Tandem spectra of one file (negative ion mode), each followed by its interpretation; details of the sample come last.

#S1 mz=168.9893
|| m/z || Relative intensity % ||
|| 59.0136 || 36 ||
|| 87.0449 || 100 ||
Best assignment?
No confident match or formula. Elutes at 10.4 min. Energy setting: 25.

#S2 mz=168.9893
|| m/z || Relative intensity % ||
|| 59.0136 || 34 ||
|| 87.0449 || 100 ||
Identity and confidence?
No confident match or formula. Elutes at 10.4 min. Energy setting: 25.

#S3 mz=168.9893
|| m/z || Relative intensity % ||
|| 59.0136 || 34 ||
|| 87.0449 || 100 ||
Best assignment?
No annotation. Elutes at 10.4 min. Energy setting: 25.

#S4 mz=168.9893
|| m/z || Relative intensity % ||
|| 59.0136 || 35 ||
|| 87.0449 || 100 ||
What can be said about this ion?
No confident match or formula. Elutes at 10.4 min. Energy setting: 25.

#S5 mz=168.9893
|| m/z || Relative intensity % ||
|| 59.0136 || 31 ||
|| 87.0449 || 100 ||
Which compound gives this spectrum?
No annotation. Elutes at 10.4 min. Energy setting: 25.

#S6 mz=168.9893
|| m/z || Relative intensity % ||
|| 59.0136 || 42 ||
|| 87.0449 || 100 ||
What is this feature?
No annotation. Elutes at 10.4 min. Energy setting: 25.

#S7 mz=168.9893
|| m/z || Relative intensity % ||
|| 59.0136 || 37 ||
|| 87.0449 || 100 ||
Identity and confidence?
No confident match or formula. Elutes at 10.4 min. Energy setting: 25.

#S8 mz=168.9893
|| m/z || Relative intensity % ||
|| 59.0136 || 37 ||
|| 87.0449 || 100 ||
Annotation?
Unassigned. Elutes at 10.4 min. Energy setting: 25.

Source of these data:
Sample origin: Mus musculus
Acquired on: Thermo Scientific Orbitrap Fusion
Preparation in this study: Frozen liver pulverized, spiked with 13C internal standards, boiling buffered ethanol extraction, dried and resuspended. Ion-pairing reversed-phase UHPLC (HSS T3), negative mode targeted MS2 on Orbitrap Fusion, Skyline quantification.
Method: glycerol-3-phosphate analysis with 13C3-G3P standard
Treatment: 5% glycerol in drinking water
Genotype: Slc25a13 knockout
Material: liver
Time: 2 days
Project: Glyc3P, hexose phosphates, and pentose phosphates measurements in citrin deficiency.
